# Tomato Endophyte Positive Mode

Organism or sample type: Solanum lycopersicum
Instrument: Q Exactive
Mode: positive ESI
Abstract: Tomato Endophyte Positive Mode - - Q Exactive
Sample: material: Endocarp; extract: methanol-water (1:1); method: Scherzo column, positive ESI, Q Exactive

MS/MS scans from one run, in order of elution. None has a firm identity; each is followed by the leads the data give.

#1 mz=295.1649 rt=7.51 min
86.0966:100 C5H12N+
182.0815:13 C9H12NO3+
136.0759:11 C8H10NO+
165.0550:7 C9H9O3+
Annotation: [M+H]+ of C15H22N2O4; a weak lead is H-Leu-Tyr-OH, CC(C)CC(N)C(=O)NC(Cc1ccc(O)cc1)C(=O)O or something close to it. Likely class: Carboxylic acids and derivatives.
Structure candidates for C15H22N2O4 [M+H]+, most likely first: H-Leu-Tyr-OH, CC(C)CC(N)C(=O)NC(Cc1ccc(O)cc1)C(=O)O: 65%; Ile-Tyr, CCC(C)C(N)C(=O)NC(Cc1ccc(O)cc1)C(=O)O: 11%; other: 24%

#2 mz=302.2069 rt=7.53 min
86.0966:100 C5H12N+
72.0812:69 C4H10N+
185.1651:31 C10H21N2O+
171.1495:19 C9H19N2O+
213.1601:11 C11H21N2O2+ loss of C3H7NO2
199.1809:11 C11H23N2O+
189.1234:9 C8H17N2O3+
199.1444:7 C10H19N2O2+
Annotation: [M+H]+ of C14H27N3O4; a weak lead is Ile-Val-Ala, CCC(C)C(N)C(=O)NC(C(=O)NC(C)C(=O)O)C(C)C or something close to it.
Structure candidates for C14H27N3O4 [M+H]+, most likely first: Ile-Val-Ala, CCC(C)C(N)C(=O)NC(C(=O)NC(C)C(=O)O)C(C)C: 14%; Val-Ile-Ala, CCC(C)C(NC(=O)C(N)C(C)C)C(=O)NC(C)C(=O)O: 4%; Leu-Val-Ala, CC(C)CC(N)C(=O)NC(C(=O)NC(C)C(=O)O)C(C)C: 3%; other: 79%

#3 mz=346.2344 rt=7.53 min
86.0966:100 C5H12N+
199.1808:35 C11H23N2O+
227.1759:11 C12H23N2O2+
Annotation: [M+H]+ of C16H31N3O5; a weak lead is Leu-Leu-Thr, CC(C)CC(N)C(=O)NC(CC(C)C)C(=O)NC(C(=O)O)C(C)O or something close to it. Likely class: Polypeptides.

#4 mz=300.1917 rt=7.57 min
70.0655:100 C4H8N+
229.1550:38 C11H21N2O3+ loss of C3H5NO
141.1024:25 C7H13N2O+
169.0975:20 C8H13N2O2+
86.0966:18 C5H12N+
116.0708:16 C5H10NO2+
187.1080:11 C8H15N2O3+
300.1907:8 C14H26N3O4+ (precursor)
157.1339:6 C8H17N2O+
132.1022:5 C6H14NO2+
72.0811:5 C4H10N+
Annotation: [M+H]+ of C14H25N3O4; a weak lead is Ala-Pro-Ile, CCC(C)C(NC(=O)C1CCCN1C(=O)C(C)N)C(=O)O or something close to it.

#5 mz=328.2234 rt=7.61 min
86.0967:100 C5H12N+
116.0708:58 C5H10NO2+
70.0656:35 C4H8N+
185.1652:30 C10H21N2O+
72.0812:25 C4H10N+
215.1397:16 C10H19N2O3+
213.1603:13 C11H21N2O2+
84.0810:6 C5H10N+
130.0503:5 C5H8NO3+
282.1336:5
129.1024:4 C6H13N2O+
120.0810:4 C8H10N+
Annotation: [M+H]+ of C16H29N3O4; a weak lead is Leu-Val-Pro, CC(C)CC(N)C(=O)NC(C(=O)N1CCCC1C(=O)O)C(C)C or something close to it. Likely class: Carboxylic acids and derivatives.
Structure candidates for C16H29N3O4 [M+H]+, most likely first: Ile-Val-Pro, CCC(C)C(N)C(=O)NC(C(=O)N1CCCC1C(=O)O)C(C)C: 10%; Val-Ile-Pro, CCC(C)C(NC(=O)C(N)C(C)C)C(=O)N1CCCC1C(=O)O: 8%; Leu-Val-Pro, CC(C)CC(N)C(=O)NC(C(=O)N1CCCC1C(=O)O)C(C)C: 6%; Val-Leu-Pro, CC(C)CC(NC(=O)C(N)C(C)C)C(=O)N1CCCC1C(=O)O: 4%; other: 72%

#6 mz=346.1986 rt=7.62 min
86.0966:100 C5H12N+
199.1807:25 C11H23N2O+
157.1339:22 C8H17N2O+
162.0764:21 C6H12NO4+
144.0658:13 C6H10NO3+
84.0446:9 C4H6NO+
227.1759:8 C12H23N2O2+
215.1395:4 C10H19N2O3+
207.1017:4 C12H15O3+
70.0655:4 C4H8N+
Annotation: Tentative composition C15H28N3O6+.

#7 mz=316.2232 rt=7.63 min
72.0811:100 C4H10N+
86.0966:52 C5H12N+
171.1495:49 C9H19N2O+
199.1443:21 C10H19N2O2+
199.1807:16 C11H23N2O+
116.0708:8 C5H10NO2+
70.0655:7 C4H8N+
217.1551:5 C10H21N2O3+ loss of C5H9NO
227.1759:4 C12H23N2O2+ loss of C3H7NO2
173.1286:4 C8H17N2O2+
Annotation: Likely CC(C)C(N)C(=O)NC(C(=O)NC(C(=O)O)C(C)C)C(C)C or a close isomer (C15H29N3O4, [M+H]+).
Structure candidates for C15H29N3O4 [M+H]+, most likely first: CC(C)C(N)C(=O)NC(C(=O)NC(C(=O)O)C(C)C)C(C)C: 70%; other: 30%

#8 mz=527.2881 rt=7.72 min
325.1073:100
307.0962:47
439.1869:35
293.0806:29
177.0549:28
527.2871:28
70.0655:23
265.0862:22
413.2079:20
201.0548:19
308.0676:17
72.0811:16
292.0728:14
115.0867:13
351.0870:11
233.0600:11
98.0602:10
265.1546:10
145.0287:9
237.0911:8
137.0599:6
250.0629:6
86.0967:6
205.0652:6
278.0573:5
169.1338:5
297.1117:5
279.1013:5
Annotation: Small ions: 115.0867 C5H11N2O+, 98.0602 C5H8NO+, 86.0967 C5H12N+, 72.0811 C4H10N+, 70.0655 C4H8N+. Possible markers: 70.0655 (proline immonium). Ranked ion formulas (unconfirmed): C28H39N4O6+, score 0.13. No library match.

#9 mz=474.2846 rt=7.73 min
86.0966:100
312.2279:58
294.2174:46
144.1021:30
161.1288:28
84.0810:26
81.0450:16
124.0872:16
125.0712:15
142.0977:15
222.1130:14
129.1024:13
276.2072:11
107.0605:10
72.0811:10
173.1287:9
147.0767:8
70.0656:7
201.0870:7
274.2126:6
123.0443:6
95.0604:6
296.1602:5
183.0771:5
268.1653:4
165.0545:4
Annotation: Small ions: 173.1287 C8H17N2O2+, 161.1288 C7H17N2O2+, 147.0767 C5H11N2O3+, 144.1021 C7H14NO2+, 142.0977 C6H12N3O+, 129.1024 C6H13N2O+, 125.0712 C6H9N2O+, 124.0872 C6H10N3+, 123.0443 C7H7O2+, 107.0605 C6H7N2+, 95.0604 C5H7N2+, 86.0966 C5H12N+, 84.0810 C5H10N+, 81.0450 C4H5N2+, 72.0811 C4H10N+, 70.0656 C4H8N+. Possible markers: 86.0966 (leucine or isoleucine immonium), 84.0810 (lysine or pipecolate immonium). No confident formula. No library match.

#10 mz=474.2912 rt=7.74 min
86.0966:100 C5H12N+
474.2971:49 C21H40N5O7+ (precursor)
312.2280:43 C16H30N3O3+
294.2173:31 C16H28N3O2+
144.1022:28 C7H14NO2+
84.0810:25 C5H10N+
161.1288:23 C7H17N2O2+
222.1129:22 C12H16NO3+
147.0766:15 C5H11N2O3+
129.1024:13 C6H13N2O+
72.0811:12 C4H10N+
124.0871:11 C6H10N3+
81.0450:10 C4H5N2+
142.0977:10 C6H12N3O+
125.0712:10 C6H9N2O+
276.2072:10 C16H26N3O+
70.0656:9 C4H8N+
123.0442:9 C7H7O2+
173.1288:8 C8H17N2O2+
107.0605:8 C6H7N2+
165.0547:6 C9H9O3+
201.0875:6 C8H13N2O4+
274.2125:5 C13H28N3O3+
296.1602:5 C14H22N3O4+
183.0766:5 C8H11N2O3+
102.0551:4 C4H8NO2+
268.1653:4 C13H22N3O3+
95.0605:4 C5H7N2+
Annotation: Likely formula C21H39N5O7 ([M+H]+, ion C21H40N5O7+). This scan alone may not settle the call.

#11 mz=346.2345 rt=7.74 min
86.0966:100 C5H12N+
72.0811:42 C4H10N+
185.1651:31 C10H21N2O+
207.1019:26
147.0807:23 C10H11O+
134.0813:22 C5H12NO3+
83.0494:19 C5H7O+
213.1600:11 C11H21N2O2+
116.0708:10 C5H10NO2+
122.0272:9
199.1807:9 C11H23N2O+
328.1217:8
119.0857:8 C9H11+
225.1123:8
189.0914:7 C12H13O2+
161.0964:7 C11H13O+
143.0857:6 C11H11+
144.0657:6 C6H10NO3+
328.2228:6 C16H30N3O4+ loss of H2O
229.1550:6 C11H21N2O3+
186.0586:5
165.0913:5 C10H13O2+
74.0604:5 C3H8NO+
97.0108:5
129.0701:5 C10H9+
215.1397:4 C10H19N2O3+
70.0654:4 C4H8N+
Annotation: Likely formula C16H31N3O5 ([M+H]+, ion C16H32N3O5+).

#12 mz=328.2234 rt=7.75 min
70.0655:100 C4H8N+
215.1395:70 C10H19N2O3+
86.0966:52 C5H12N+
116.0708:39 C5H10NO2+
229.1550:34 C11H21N2O3+ loss of C5H9NO
72.0811:27 C4H10N+
185.1652:16 C10H21N2O+
328.2232:15 C16H30N3O4+ (precursor)
144.0658:12 C6H10NO3+
120.0809:8 C8H10N+
213.1600:8 C11H21N2O2+
211.1442:7 C11H19N2O2+
183.1496:7 C10H19N2O+
169.1339:5 C9H17N2O+
Annotation: [M+H]+ of C16H29N3O4; a weak lead is Leu-Val-Pro, CC(C)CC(N)C(=O)NC(C(=O)N1CCCC1C(=O)O)C(C)C or something close to it. Likely class: Carboxylic acids and derivatives.
Structure candidates for C16H29N3O4 [M+H]+, most likely first: Ile-Val-Pro, CCC(C)C(N)C(=O)NC(C(=O)N1CCCC1C(=O)O)C(C)C: 14%; Leu-Val-Pro, CC(C)CC(N)C(=O)NC(C(=O)N1CCCC1C(=O)O)C(C)C: 6%; Val-Ile-Pro, CCC(C)C(NC(=O)C(N)C(C)C)C(=O)N1CCCC1C(=O)O: 6%; other: 74%

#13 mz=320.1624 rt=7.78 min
86.0966:100 C5H12N+
143.1181:91 C7H15N2O+
70.0655:75 C4H8N+
120.0809:43 C8H10N+
116.0707:41 C5H10NO2+
150.0586:40
240.2325:26
173.0924:24 C7H13N2O3+
104.0530:23
133.0320:17
171.1131:16 C8H15N2O2+
177.1026:12 C10H13N2O+
284.2218:12
113.0710:12 C5H9N2O+
302.2321:11
72.0811:10 C4H10N+
81.0701:9 C6H9+
95.0856:8 C7H11+
131.0815:7 C5H11N2O2+
93.0700:7 C7H9+
169.1340:6 C9H17N2O+
266.2115:6
127.0867:5 C6H11N2O+
107.0857:5 C8H11+
79.0545:4 C6H7+
197.1287:4 C10H17N2O2+
215.1395:4 C10H19N2O3+
170.1543:4
Annotation: Tentative composition C16H22N3O4+.
Structure candidates for C16H21N3O4 [M+H]+, most likely first: Pro-Gly-Phe, O=C(CNC(=O)C1CCCN1)NC(Cc1ccccc1)C(=O)O: 13%; Phe-Pro-Gly, NC(Cc1ccccc1)C(=O)N1CCCC1C(=O)NCC(=O)O: 8%; Gly-Pro-Phe, NCC(=O)N1CCCC1C(=O)NC(Cc1ccccc1)C(=O)O: 6%; other: 73%

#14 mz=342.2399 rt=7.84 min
86.0966:100 C5H12N+
116.0707:61 C5H10NO2+
199.1807:34 C11H23N2O+
70.0655:21 C4H8N+
227.1758:12 C12H23N2O2+
Annotation: [M+H]+ of C17H31N3O4; a weak lead is Ile-Ile-Pro, CCC(C)C(N)C(=O)NC(C(=O)N1CCCC1C(=O)O)C(C)CC or something close to it. Likely class: Carboxylic acids and derivatives.
Structure candidates for C17H31N3O4 [M+H]+, most likely first: Ile-Ile-Pro, CCC(C)C(N)C(=O)NC(C(=O)N1CCCC1C(=O)O)C(C)CC: 25%; Ile-Leu-Pro, CCC(C)C(N)C(=O)NC(CC(C)C)C(=O)N1CCCC1C(=O)O: 8%; Leu-Ile-Pro, CCC(C)C(NC(=O)C(N)CC(C)C)C(=O)N1CCCC1C(=O)O: 5%; Leu-Leu-Pro, CC(C)CC(N)C(=O)NC(CC(C)C)C(=O)N1CCCC1C(=O)O: 5%; other: 57%

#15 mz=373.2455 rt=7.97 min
86.0966:100 C5H12N+
242.1502:21 C11H20N3O3+
132.1021:18 C6H14NO2+
70.0655:18 C4H8N+
196.1447:16 C10H18N3O+
197.1287:13 C10H17N2O2+
84.0446:13 C4H6NO+
83.0606:12 C4H7N2+
131.1181:8 C6H15N2O+
355.2340:7 C17H31N4O4+ loss of H2O
214.1553:6 C10H20N3O2+
225.1238:6 C11H17N2O3+
224.1399:6 C11H18N3O2+
302.1496:5
129.0660:5 C5H9N2O2+
141.1023:4 C7H13N2O+
72.0811:4 C4H10N+
243.1339:4 C11H19N2O4+
Annotation: [M+H]+ of C17H32N4O5; a weak lead is Gln-Leu-Ile, CCC(C)C(NC(=O)C(CC(C)C)NC(=O)C(N)CCC(N)=O)C(=O)O or something close to it.

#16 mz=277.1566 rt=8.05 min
130.0865:100 C6H12NO2+
120.0810:54 C8H10N+
86.0966:54 C5H12N+
164.0743:49 C6H14NO2S+
70.0655:35 C4H8N+
104.0530:20 C4H10NS+
147.0477:14 C6H11O2S+
277.1552:12
169.1338:4 C9H17N2O+
Annotation: Likely formula C12H24N2O3S ([M+H]+, ion C12H25N2O3S+). Likely class: Carboxylic acids and derivatives.
Structure candidates for C12H24N2O3S [M+H]+, most likely first: COC(=O)C(CCSC)NC(=O)C(N)CC(C)C (in silico): 12%; other: 88%

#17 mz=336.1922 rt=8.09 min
86.0967:100 C5H12N+
120.0810:34 C8H10N+
166.0867:23 C9H12NO2+
223.1083:15 C11H15N2O3+
171.1132:12 C8H15N2O2+
177.1026:10 C10H13N2O+
Annotation: [M+H]+ of C17H25N3O4; a weak lead is Ile-Gly-Phe, CCC(C)C(N)C(=O)NCC(=O)NC(Cc1ccccc1)C(=O)O or something close to it. Likely class: Polypeptides.
Structure candidates for C17H25N3O4 [M+H]+, most likely first: Ile-Gly-Phe, CCC(C)C(N)C(=O)NCC(=O)NC(Cc1ccccc1)C(=O)O: 61%; Leu-Gly-Phe, CC(C)CC(N)C(=O)NCC(=O)NC(Cc1ccccc1)C(=O)O: 15%; other: 24%

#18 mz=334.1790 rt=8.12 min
120.0577:100 C5H11ClN+
144.0658:81 C6H10NO3+
161.0925:54
164.0743:48
104.0530:46
84.0447:41 C4H6NO+
86.0967:38 C5H12N+
143.1182:34
147.0477:17
123.1170:15 C9H15+
334.1782:13 C16H29ClNO4+ (precursor)
146.0637:9
70.0656:8 C4H8N+
116.0708:8 C5H10NO2+
81.0702:7 C6H9+
98.0602:6 C5H8NO+
101.0711:5
171.1133:5
127.0867:5
Annotation: Likely formula C16H28ClNO4 ([M+H]+, ion C16H29ClNO4+).
Structure candidates for C16H28ClNO4 [M+H]+, most likely first: CC1(C)CC(OC(=O)CCCC(=O)O)CC(C)(C)N1CCCl (in silico): 13%; other: 87%

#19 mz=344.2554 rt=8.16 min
86.0967:100 C5H12N+
185.1653:70 C10H21N2O+
72.0812:50 C4H10N+
213.1603:28 C11H21N2O2+
231.1712:6 C11H23N2O3+
120.0811:5 C8H10N+
Annotation: [M+H]+ of C17H33N3O4; a weak lead is Val-Leu-Ile, CCC(C)C(NC(=O)C(CC(C)C)NC(=O)C(N)C(C)C)C(=O)O or something close to it. Likely class: Polypeptides.
Structure candidates for C17H33N3O4 [M+H]+, most likely first: Val-Ile-Ile, CCC(C)C(NC(=O)C(NC(=O)C(N)C(C)C)C(C)CC)C(=O)O: 6%; Val-Ile-Leu, CCC(C)C(NC(=O)C(N)C(C)C)C(=O)NC(CC(C)C)C(=O)O: 4%; Val-Leu-Ile, CCC(C)C(NC(=O)C(CC(C)C)NC(=O)C(N)C(C)C)C(=O)O: 3%; other: 87%
